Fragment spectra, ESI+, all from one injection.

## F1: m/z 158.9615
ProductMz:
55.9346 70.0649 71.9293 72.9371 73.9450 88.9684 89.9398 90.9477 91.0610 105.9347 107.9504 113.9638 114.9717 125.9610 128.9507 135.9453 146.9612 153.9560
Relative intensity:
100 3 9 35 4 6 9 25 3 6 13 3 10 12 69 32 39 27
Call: Reads as inorganic or metal-containing ion. Observed at 2.4 min.

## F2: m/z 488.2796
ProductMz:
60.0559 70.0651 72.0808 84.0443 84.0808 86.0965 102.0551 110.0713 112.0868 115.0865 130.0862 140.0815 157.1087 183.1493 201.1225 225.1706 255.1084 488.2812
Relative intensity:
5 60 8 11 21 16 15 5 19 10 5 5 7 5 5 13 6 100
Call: Best ion formula, uncertain: C20H38N7O7+. A better scan would help confirm this. Observed at 2.4 min.
Annotated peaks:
  70.0651: C4H8N+
  72.0808: C4H10N+
  84.0443: C4H6NO+
  84.0808: C5H10N+
  86.0965: C5H12N+
  102.0551: C4H8NO2+
  110.0713: C5H8N3+
  112.0868: C5H10N3+
  115.0865: C5H11N2O+
  130.0862: C6H12NO2+
  140.0815: C6H10N3O+
  157.1087: C6H13N4O+
  183.1493: C10H19N2O+
  201.1225: C9H17N2O3+
  225.1706: C11H21N4O+
  255.1084: C10H15N4O4+
  488.2812: C20H38N7O7+ (precursor)

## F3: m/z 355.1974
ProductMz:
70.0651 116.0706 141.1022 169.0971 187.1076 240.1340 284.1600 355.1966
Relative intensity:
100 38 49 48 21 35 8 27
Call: [M+H]+ of C16H26N4O5; probably CC(N)C(=O)N1CCCC1C(=O)NC(C)C(=O)N1CCCC1C(=O)O or a near isomer. Class: Polypeptides. Observed at 2.4 min.
Ranked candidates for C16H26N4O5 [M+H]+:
  CC(N)C(=O)N1CCCC1C(=O)NC(C)C(=O)N1CCCC1C(=O)O (0.78)
  something else (0.22)
Annotated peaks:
  70.0651: C4H8N+
  116.0706: C5H10NO2+
  141.1022: C7H13N2O+
  169.0971: C8H13N2O2+
  187.1076: C8H15N2O3+
  240.1340: C11H18N3O3+
  284.1600: C13H22N3O4+
  355.1966: C16H27N4O5+ (precursor)

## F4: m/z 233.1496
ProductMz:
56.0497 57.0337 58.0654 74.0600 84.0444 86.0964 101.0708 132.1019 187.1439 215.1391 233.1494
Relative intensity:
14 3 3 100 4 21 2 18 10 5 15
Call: C10H21N2O4+; most likely C10H20N2O4 as [M+H]+. No structure assigned. Class: Carboxylic acids and derivatives. Observed at 2.4 min.
Ranked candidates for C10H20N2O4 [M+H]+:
  Threonylleucine, CC(C)CC(NC(=O)C(N)C(C)O)C(=O)O (0.30)
  Thr-Ile, CCC(C)C(NC(=O)C(N)C(C)O)C(=O)O (0.10)
  something else (0.60)
Annotated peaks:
  56.0497: C3H6N+
  74.0600: C3H8NO+
  86.0964: C5H12N+
  132.1019: C6H14NO2+
  187.1439: C9H19N2O2+
  215.1391: C10H19N2O3+
  233.1494: C10H21N2O4+ (precursor)

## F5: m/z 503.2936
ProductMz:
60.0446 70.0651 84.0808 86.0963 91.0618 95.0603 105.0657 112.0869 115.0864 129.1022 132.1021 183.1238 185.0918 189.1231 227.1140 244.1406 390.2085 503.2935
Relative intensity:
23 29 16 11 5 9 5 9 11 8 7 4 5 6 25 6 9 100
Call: C20H39N8O7+; most likely C20H38N8O7 as [M+H]+. No structure assigned. Class: Carboxylic acids and derivatives. Observed at 2.5 min.
Annotated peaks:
  60.0446: C2H6NO+
  70.0651: C4H8N+
  84.0808: C5H10N+
  86.0963: C5H12N+
  95.0603: C5H7N2+
  105.0657: C3H9N2O2+
  112.0869: C5H10N3+
  115.0864: C5H11N2O+
  129.1022: C6H13N2O+
  132.1021: C6H14NO2+
  183.1238: C8H15N4O+
  185.0918: C8H13N2O3+
  189.1231: C8H17N2O3+
  227.1140: C9H15N4O3+
  244.1406: C9H18N5O3+
  390.2085: C14H28N7O6+
  503.2935: C20H39N8O7+ (precursor)

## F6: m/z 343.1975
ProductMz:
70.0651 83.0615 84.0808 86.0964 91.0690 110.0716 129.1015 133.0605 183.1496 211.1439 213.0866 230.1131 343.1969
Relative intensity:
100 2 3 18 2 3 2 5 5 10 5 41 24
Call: [M+H]+ of C15H26N4O5; a weak lead is Ile-Pro-Asn, CCC(C)C(N)C(=O)N1CCCC1C(=O)NC(CC(N)=O)C(=O)O or something close to it. Observed at 2.5 min.
Ranked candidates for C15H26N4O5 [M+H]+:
  Leu-Pro-Asn, CC(C)CC(N)C(=O)N1CCCC1C(=O)NC(CC(N)=O)C(=O)O (0.07)
  Ile-Pro-Asn, CCC(C)C(N)C(=O)N1CCCC1C(=O)NC(CC(N)=O)C(=O)O (0.04)
  something else (0.89)
Annotated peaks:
  70.0651: C4H8N+
  86.0964: C5H12N+
  133.0605: C4H9N2O3+
  183.1496: C10H19N2O+
  211.1439: C11H19N2O2+
  213.0866: C9H13N2O4+
  230.1131: C9H16N3O4+
  343.1969: C15H27N4O5+ (precursor)

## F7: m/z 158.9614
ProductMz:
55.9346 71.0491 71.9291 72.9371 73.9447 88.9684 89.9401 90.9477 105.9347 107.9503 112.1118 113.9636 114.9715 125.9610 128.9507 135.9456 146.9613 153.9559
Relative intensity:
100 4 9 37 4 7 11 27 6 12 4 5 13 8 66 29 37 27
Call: Reads as inorganic or metal-containing ion. Observed at 2.5 min.

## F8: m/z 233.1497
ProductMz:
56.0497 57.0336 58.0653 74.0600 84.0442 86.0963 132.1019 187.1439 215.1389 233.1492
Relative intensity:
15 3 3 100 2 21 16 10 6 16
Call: C10H21N2O4+; most likely C10H20N2O4 as [M+H]+. No structure assigned. Class: Carboxylic acids and derivatives. Observed at 2.5 min.
Ranked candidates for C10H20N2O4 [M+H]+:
  Threonylleucine, CC(C)CC(NC(=O)C(N)C(C)O)C(=O)O (0.30)
  Thr-Ile, CCC(C)C(NC(=O)C(N)C(C)O)C(=O)O (0.10)
  something else (0.60)
Annotated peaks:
  56.0497: C3H6N+
  74.0600: C3H8NO+
  86.0963: C5H12N+
  132.1019: C6H14NO2+
  187.1439: C9H19N2O2+
  215.1389: C10H19N2O3+
  233.1492: C10H21N2O4+ (precursor)

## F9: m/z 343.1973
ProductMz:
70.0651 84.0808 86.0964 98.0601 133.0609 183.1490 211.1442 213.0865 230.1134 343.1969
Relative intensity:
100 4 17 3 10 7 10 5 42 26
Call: [M+H]+ of C15H26N4O5; a weak lead is Ile-Pro-Asn, CCC(C)C(N)C(=O)N1CCCC1C(=O)NC(CC(N)=O)C(=O)O or something close to it. Observed at 2.5 min.
Ranked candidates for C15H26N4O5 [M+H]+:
  Leu-Pro-Asn, CC(C)CC(N)C(=O)N1CCCC1C(=O)NC(CC(N)=O)C(=O)O (0.07)
  Ile-Pro-Asn, CCC(C)C(N)C(=O)N1CCCC1C(=O)NC(CC(N)=O)C(=O)O (0.04)
  something else (0.89)
Annotated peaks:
  70.0651: C4H8N+
  86.0964: C5H12N+
  133.0609: C4H9N2O3+
  183.1490: C10H19N2O+
  211.1442: C11H19N2O2+
  213.0865: C9H13N2O4+
  230.1134: C9H16N3O4+
  343.1969: C15H27N4O5+ (precursor)

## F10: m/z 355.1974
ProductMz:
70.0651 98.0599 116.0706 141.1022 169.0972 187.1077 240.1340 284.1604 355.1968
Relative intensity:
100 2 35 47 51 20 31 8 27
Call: [M+H]+ of C16H26N4O5; probably CC(N)C(=O)N1CCCC1C(=O)NC(C)C(=O)N1CCCC1C(=O)O or a near isomer. Class: Polypeptides. Observed at 2.5 min.
Ranked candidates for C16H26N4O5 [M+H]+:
  CC(N)C(=O)N1CCCC1C(=O)NC(C)C(=O)N1CCCC1C(=O)O (0.78)
  something else (0.22)
Annotated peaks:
  70.0651: C4H8N+
  116.0706: C5H10NO2+
  141.1022: C7H13N2O+
  169.0972: C8H13N2O2+
  187.1077: C8H15N2O3+
  240.1340: C11H18N3O3+
  284.1604: C13H22N3O4+
  355.1968: C16H27N4O5+ (precursor)

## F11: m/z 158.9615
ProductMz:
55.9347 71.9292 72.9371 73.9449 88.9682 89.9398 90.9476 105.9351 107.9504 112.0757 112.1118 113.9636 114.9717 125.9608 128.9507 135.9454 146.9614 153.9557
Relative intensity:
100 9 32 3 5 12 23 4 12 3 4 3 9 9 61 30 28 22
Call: Reads as inorganic or metal-containing ion. Observed at 2.5 min.

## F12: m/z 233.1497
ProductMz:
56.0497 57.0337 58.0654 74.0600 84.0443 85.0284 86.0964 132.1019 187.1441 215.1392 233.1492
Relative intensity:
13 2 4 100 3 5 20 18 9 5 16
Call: C10H21N2O4+; most likely C10H20N2O4 as [M+H]+. No structure assigned. Class: Carboxylic acids and derivatives. Observed at 2.5 min.
Ranked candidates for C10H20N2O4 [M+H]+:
  Threonylleucine, CC(C)CC(NC(=O)C(N)C(C)O)C(=O)O (0.30)
  Thr-Ile, CCC(C)C(NC(=O)C(N)C(C)O)C(=O)O (0.10)
  something else (0.60)
Annotated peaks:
  56.0497: C3H6N+
  74.0600: C3H8NO+
  85.0284: C4H5O2+
  86.0964: C5H12N+
  132.1019: C6H14NO2+
  187.1441: C9H19N2O2+
  215.1392: C10H19N2O3+
  233.1492: C10H21N2O4+ (precursor)

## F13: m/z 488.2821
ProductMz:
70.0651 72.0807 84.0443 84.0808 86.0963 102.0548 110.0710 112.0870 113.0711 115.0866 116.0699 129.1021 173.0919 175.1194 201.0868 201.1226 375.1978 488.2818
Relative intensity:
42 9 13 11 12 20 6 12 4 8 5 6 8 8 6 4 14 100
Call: C20H38N7O7+; most likely C20H37N7O7 as [M+H]+. No structure assigned. Observed at 2.5 min.
Annotated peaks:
  70.0651: C4H8N+
  72.0807: C4H10N+
  84.0443: C4H6NO+
  84.0808: C5H10N+
  86.0963: C5H12N+
  102.0548: C4H8NO2+
  110.0710: C5H8N3+
  112.0870: C5H10N3+
  113.0711: C5H9N2O+
  115.0866: C5H11N2O+
  116.0699: C5H10NO2+
  129.1021: C6H13N2O+
  173.0919: C7H13N2O3+
  175.1194: C6H15N4O2+
  201.0868: C8H13N2O4+
  201.1226: C9H17N2O3+
  375.1978: C14H27N6O6+
  488.2818: C20H38N7O7+ (precursor)

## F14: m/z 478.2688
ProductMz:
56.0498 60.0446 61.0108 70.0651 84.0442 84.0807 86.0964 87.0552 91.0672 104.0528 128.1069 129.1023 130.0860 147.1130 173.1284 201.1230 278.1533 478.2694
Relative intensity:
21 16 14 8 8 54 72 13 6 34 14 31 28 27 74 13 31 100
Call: C20H40N5O6S+; most likely C20H39N5O6S as [M+H]+. No structure assigned. Class: Polypeptides. Observed at 2.6 min.
Ranked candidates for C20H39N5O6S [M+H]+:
  CCC(C)C(NC(=O)C(N)CO)C(=O)NC(CCSC)C(=O)NC(CCCCN)C(=O)O (in silico) (0.06)
  CSCCC(NC(=O)C(CC(C)C)NC(=O)C(N)CO)C(=O)NC(CCCCN)C(=O)O (in silico) (0.04)
  something else (0.90)
Annotated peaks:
  56.0498: C3H6N+
  60.0446: C2H6NO+
  61.0108: C2H5S+
  70.0651: C4H8N+
  84.0442: C4H6NO+
  84.0807: C5H10N+
  86.0964: C5H12N+
  87.0552: C3H7N2O+
  104.0528: C4H10NS+
  128.1069: C7H14NO+
  129.1023: C6H13N2O+
  130.0860: C6H12NO2+
  147.1130: C6H15N2O2+
  173.1284: C8H17N2O2+
  201.1230: C9H17N2O3+
  278.1533: C11H24N3O3S+
  478.2694: C20H40N5O6S+ (precursor)

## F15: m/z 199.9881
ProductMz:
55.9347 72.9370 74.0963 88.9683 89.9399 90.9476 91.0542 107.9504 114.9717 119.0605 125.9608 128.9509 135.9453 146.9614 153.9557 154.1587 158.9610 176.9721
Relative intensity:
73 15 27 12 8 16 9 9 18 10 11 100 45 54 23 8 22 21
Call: Reads as inorganic or metal-containing ion. Observed at 2.6 min.

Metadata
Organism or sample type: Homo sapiens
Instrument: Q Exactive
Clinical group: cystic fibrosis
Treatment: before Trikafta
Data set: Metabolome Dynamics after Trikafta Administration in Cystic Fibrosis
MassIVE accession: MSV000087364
